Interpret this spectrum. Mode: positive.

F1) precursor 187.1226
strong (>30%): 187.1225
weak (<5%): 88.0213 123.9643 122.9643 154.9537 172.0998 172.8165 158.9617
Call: Best ion formula, uncertain: C12H15N2+. Another ion of the same compound would help confirm this. It comes off at 703 s.

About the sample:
Organism or sample type: Rattus
Instrument: Q Exactive
Study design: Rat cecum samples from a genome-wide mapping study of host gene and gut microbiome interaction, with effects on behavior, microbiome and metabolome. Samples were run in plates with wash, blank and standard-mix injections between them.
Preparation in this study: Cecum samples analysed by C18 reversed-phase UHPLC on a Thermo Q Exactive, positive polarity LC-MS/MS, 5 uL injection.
Material: cecum
Method: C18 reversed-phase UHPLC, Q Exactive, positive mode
Dataset: SEED - Rat Cecum
Repository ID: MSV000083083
